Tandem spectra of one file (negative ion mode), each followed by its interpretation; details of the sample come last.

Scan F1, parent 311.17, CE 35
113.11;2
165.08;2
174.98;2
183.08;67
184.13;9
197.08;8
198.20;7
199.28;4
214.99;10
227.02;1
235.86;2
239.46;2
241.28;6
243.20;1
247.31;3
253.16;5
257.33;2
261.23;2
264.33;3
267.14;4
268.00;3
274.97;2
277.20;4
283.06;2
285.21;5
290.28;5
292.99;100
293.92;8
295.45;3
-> Tentative composition C17H27O3S-. This spectrum alone may not be enough to confirm it. Retention 3641 s.

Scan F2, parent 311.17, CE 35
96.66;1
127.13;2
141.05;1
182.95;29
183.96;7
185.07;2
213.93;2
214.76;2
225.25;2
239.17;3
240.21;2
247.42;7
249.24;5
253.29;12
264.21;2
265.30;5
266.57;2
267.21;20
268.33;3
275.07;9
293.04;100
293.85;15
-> Tentative composition C17H27O3S-. This spectrum alone may not be enough to confirm it. Retention 3538 s.

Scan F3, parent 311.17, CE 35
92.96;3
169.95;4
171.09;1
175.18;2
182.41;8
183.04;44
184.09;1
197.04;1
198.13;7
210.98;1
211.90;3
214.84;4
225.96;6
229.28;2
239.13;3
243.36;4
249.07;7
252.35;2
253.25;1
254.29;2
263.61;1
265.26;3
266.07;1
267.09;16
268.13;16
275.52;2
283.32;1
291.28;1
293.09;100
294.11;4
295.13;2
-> Tentative composition C17H27O3S-. This spectrum alone may not be enough to confirm it. Retention 3729 s.

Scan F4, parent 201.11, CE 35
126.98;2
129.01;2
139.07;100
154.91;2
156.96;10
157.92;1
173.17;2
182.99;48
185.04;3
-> Tentative composition C10H17O4-. This spectrum alone may not be enough to confirm it. Retention 3330 s.

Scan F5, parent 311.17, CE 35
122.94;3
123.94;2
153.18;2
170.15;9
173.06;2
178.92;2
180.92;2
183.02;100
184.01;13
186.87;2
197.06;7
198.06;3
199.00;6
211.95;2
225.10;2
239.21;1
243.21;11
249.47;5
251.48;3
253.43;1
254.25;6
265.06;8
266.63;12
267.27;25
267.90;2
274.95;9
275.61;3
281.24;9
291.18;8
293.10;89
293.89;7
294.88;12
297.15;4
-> Tentative composition C17H27O3S-. This spectrum alone may not be enough to confirm it. Retention 3742 s.

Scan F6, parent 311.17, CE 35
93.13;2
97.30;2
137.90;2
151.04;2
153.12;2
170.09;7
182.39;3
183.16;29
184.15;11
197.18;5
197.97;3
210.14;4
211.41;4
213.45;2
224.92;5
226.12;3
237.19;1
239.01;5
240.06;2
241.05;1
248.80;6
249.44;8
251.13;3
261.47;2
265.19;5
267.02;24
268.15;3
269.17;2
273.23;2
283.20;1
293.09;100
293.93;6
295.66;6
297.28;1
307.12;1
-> Tentative composition C17H27O3S-. This spectrum alone may not be enough to confirm it. Retention 3669 s.

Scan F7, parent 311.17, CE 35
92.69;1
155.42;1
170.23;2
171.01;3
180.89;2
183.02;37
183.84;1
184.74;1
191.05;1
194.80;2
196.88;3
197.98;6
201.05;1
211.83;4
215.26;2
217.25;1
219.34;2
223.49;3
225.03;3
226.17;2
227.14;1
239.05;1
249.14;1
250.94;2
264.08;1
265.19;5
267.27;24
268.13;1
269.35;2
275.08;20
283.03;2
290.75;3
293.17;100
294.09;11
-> Tentative composition C17H27O3S-. This spectrum alone may not be enough to confirm it. Retention 3569 s.

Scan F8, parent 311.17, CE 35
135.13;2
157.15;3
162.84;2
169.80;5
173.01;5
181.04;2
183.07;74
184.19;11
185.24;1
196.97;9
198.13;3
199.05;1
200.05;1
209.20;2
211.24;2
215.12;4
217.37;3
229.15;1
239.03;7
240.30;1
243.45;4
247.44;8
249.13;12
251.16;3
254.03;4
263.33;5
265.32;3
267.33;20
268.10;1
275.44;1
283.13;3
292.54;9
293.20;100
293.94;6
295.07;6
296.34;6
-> Tentative composition C17H27O3S-. This spectrum alone may not be enough to confirm it. Retention 3716 s.

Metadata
MS platform: LTQ-FT (Thermo Fisher Scientific)
Run details: a blank or control run
Title: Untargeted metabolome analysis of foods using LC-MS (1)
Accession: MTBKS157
